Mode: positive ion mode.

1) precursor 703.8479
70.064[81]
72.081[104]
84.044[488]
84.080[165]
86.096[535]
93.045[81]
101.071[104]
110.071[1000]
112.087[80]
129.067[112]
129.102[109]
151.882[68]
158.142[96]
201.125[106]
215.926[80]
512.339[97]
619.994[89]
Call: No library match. Formula: undetermined. Fragments with one fitting formula: 129.102 C6H13N2O+, 112.087 C5H10N3+, 110.071 C5H8N3+, 101.071 C4H9N2O+, 93.045 C5H5N2+, 86.096 C5H12N+, 84.080 C5H10N+, 84.044 C4H6NO+, 72.081 C4H10N+. The spectrum may be mixed. RT 8.5 min. Collision energy 32.

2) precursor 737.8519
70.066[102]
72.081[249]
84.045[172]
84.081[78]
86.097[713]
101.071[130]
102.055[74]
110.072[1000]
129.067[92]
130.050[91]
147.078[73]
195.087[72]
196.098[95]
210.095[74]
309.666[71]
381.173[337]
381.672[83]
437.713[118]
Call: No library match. Formula: undetermined. Fragments with one fitting formula: 130.050 C5H8NO3+, 110.072 C5H8N3+, 102.055 C4H8NO2+, 101.071 C4H9N2O+, 86.097 C5H12N+, 84.081 C5H10N+, 84.045 C4H6NO+, 72.081 C4H10N+, 70.066 C4H8N+. The spectrum may be mixed. RT 8.5 min. Collision energy 32.

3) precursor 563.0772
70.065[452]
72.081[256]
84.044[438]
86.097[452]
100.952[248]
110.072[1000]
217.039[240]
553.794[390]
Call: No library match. Formula: undetermined. Fragments with one fitting formula: 86.097 C5H12N+, 84.044 C4H6NO+, 72.081 C4H10N+, 70.065 C4H8N+. The spectrum may be mixed. RT 8.5 min. Collision energy 32.

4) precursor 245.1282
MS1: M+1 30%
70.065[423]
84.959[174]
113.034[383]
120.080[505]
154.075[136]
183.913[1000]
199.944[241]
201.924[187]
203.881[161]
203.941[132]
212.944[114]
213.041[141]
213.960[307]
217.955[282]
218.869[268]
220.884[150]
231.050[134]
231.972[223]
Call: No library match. Formula: undetermined. Fragments with one fitting formula: 113.034 C4H5N2O2+, 70.065 C4H8N+. RT 8.5 min. Collision energy 32.

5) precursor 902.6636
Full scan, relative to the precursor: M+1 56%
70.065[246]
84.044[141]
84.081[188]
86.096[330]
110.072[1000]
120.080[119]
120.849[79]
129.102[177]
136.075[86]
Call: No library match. Formula: undetermined. Fragments with one fitting formula: 120.080 C8H10N+, 86.096 C5H12N+, 84.081 C5H10N+, 84.044 C4H6NO+, 70.065 C4H8N+. RT 8.6 min. Collision energy 32.

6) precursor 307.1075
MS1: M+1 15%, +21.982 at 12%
146.060[29] C9H8NO+
188.070[25]
261.102[460] C17H13N2O+
271.167[23]
289.181[28]
307.106[1000] C18H15N2O3+ (precursor)
Call: Likely formula C18H14N2O3 ([M+H]+, ion C18H15N2O3+). (p = 0.89). RT 8.3 min. Collision energy 32.

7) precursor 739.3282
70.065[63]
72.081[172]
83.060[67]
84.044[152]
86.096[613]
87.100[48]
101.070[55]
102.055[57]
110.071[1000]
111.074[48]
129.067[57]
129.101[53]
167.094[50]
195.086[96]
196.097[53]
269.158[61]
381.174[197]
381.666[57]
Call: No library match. Formula: undetermined. Fragments with one fitting formula: 110.071 C5H8N3+, 102.055 C4H8NO2+, 86.096 C5H12N+, 84.044 C4H6NO+, 83.060 C4H7N2+, 72.081 C4H10N+, 70.065 C4H8N+. RT 8.5 min. Collision energy 32.

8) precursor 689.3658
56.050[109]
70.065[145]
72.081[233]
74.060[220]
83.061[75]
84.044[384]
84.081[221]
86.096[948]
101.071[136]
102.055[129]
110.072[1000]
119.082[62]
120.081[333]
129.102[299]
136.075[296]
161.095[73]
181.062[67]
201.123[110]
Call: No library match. Tentative formulas, best first: C37H49N6O7+ (97% of fragment height). Fragments with one fitting formula: 129.102 C6H13N2O+, 120.081 C8H10N+, 119.082 C4H11N2O2+, 110.072 C5H8N3+, 102.055 C4H8NO2+, 101.071 C4H9N2O+, 86.096 C5H12N+, 84.081 C5H10N+, 84.044 C4H6NO+, 83.061 C4H7N2+, 74.060 C3H8NO+, 72.081 C4H10N+, 70.065 C4H8N+, 56.050 C3H6N+. The spectrum may be mixed. RT 8.3 min. Collision energy 32.

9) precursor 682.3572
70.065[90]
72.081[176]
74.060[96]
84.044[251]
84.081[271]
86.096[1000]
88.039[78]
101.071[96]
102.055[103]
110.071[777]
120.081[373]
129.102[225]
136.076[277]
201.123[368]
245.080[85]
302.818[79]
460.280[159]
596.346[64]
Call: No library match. Formula: undetermined. Fragments with one fitting formula: 136.076 C8H10NO+, 129.102 C6H13N2O+, 120.081 C8H10N+, 110.071 C5H8N3+, 102.055 C4H8NO2+, 101.071 C4H9N2O+, 88.039 C3H6NO2+, 86.096 C5H12N+, 84.081 C5H10N+, 84.044 C4H6NO+, 74.060 C3H8NO+, 72.081 C4H10N+, 70.065 C4H8N+. The spectrum may be mixed. RT 8.6 min. Collision energy 32.

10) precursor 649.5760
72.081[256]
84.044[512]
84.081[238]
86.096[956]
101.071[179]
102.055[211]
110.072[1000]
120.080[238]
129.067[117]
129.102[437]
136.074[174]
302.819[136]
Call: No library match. Formula: undetermined. Fragments with one fitting formula: 129.067 C5H9N2O2+, 120.080 C8H10N+, 110.072 C5H8N3+, 102.055 C4H8NO2+, 101.071 C4H9N2O+, 86.096 C5H12N+, 84.081 C5H10N+, 84.044 C4H6NO+, 72.081 C4H10N+. The spectrum may be mixed. RT 8.5 min. Collision energy 32.

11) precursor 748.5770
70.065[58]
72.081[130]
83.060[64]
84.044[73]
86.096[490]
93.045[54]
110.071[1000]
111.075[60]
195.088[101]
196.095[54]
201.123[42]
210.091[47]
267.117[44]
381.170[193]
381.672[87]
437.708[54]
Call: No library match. Formula: undetermined. Fragments with one fitting formula: 110.071 C5H8N3+, 93.045 C5H5N2+, 86.096 C5H12N+, 84.044 C4H6NO+, 83.060 C4H7N2+, 72.081 C4H10N+, 70.065 C4H8N+. The spectrum may be mixed. RT 8.5 min. Collision energy 32.

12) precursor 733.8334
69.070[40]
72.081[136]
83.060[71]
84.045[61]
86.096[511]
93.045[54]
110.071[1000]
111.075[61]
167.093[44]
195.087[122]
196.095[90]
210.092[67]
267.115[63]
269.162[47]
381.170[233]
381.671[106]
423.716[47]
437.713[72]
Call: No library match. Formula: undetermined. Fragments with one fitting formula: 110.071 C5H8N3+, 93.045 C5H5N2+, 86.096 C5H12N+, 84.045 C4H6NO+, 83.060 C4H7N2+, 72.081 C4H10N+. RT 8.5 min. Collision energy 32.

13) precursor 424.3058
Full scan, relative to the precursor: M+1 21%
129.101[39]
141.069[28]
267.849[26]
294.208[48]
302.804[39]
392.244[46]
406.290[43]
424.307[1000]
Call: Ion formula probably C24H42NO5+. RT 8.6 min. Collision energy 32.

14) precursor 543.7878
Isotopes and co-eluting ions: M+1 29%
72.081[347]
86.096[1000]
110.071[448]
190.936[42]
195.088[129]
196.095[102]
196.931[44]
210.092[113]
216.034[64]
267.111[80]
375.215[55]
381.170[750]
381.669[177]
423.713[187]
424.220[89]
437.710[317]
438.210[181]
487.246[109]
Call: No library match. Formula: undetermined. Fragments with one fitting formula: 110.071 C5H8N3+, 86.096 C5H12N+, 72.081 C4H10N+. RT 8.5 min. Collision energy 32.

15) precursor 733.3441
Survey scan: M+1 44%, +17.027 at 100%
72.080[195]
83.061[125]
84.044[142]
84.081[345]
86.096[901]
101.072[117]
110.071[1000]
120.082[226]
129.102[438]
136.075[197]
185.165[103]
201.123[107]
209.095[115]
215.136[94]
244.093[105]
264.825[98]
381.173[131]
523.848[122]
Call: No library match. Formula: undetermined. Fragments with one fitting formula: 129.102 C6H13N2O+, 110.071 C5H8N3+, 86.096 C5H12N+, 84.081 C5H10N+, 84.044 C4H6NO+, 83.061 C4H7N2+, 72.080 C4H10N+. RT 8.6 min. Collision energy 32.

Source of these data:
Source: Homo sapiens
Acquired on: Thermo Q Exactive HF-X Orbitrap
Preparation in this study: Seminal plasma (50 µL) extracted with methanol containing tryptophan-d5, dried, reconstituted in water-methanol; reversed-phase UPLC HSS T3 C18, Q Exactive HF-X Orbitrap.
Sample: material: seminal plasma; clinical group: normal semen quality; birth outcome: Not-live birth; seminal quality: NSQ; chromatography: Reversed phase; Acquity UPLC HSS T3 C18 (100 x 2.1mm, 1.8um)
Dataset: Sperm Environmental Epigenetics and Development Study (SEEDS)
